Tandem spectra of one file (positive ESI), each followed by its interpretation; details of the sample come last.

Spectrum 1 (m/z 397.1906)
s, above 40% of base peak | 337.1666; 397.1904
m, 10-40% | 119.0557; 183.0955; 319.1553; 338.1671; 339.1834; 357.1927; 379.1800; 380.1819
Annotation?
Neutral losses: H2O to 379.1800. Eluted at 220 s.

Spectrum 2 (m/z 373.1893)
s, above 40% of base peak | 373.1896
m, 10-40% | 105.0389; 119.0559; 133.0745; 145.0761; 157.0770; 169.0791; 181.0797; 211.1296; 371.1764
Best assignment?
Small ions: 145.0761 C9H9N2+. Eluted at 217 s.

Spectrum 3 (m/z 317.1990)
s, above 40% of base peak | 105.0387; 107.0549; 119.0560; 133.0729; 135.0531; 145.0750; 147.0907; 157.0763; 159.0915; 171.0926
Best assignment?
Small ions: 159.0915 C10H11N2+, 157.0763 C10H9N2+. Possible markers: 159.0915 (tryptophan immonium). Eluted at 219 s.

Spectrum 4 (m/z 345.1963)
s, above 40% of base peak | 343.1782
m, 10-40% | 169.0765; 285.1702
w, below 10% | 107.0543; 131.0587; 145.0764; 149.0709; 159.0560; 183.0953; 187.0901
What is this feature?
Small ions: 169.0765 C11H9N2+, 145.0764 C9H9N2+. Eluted at 208 s.

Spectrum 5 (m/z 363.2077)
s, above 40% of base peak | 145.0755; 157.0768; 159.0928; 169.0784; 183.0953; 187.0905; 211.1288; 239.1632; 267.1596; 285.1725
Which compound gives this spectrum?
Small ions: 145.0755 C9H9N2+. Eluted at 207 s.

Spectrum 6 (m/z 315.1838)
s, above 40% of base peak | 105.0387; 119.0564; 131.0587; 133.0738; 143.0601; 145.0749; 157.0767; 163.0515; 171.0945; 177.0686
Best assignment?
Small ions: 143.0601 C9H7N2+. Eluted at 225 s.

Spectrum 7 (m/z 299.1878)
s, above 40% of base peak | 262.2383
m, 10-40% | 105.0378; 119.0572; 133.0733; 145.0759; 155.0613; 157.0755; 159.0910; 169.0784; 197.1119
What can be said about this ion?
Small ions: 157.0755 C10H9N2+, 145.0759 C9H9N2+. Eluted at 205 s.

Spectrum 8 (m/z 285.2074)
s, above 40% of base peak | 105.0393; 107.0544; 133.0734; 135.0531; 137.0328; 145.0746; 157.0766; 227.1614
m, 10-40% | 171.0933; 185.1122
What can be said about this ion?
Small ions: 157.0766 C10H9N2+. Eluted at 222 s.

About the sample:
Organism: Sarcophyton glaucum
Mass spectrometer: maXis
Latitude and longitude as deposited: 7.54 N, 134.47 E
Method: C18 reverse phase, ESI positive, maXis
Material: soft coral crude extract
Strain: S. glaucum clade F
Extract: dichloromethane-methanol (1:1)
Setting: West Channel
Study: Sarcophyton coral samples from Palau
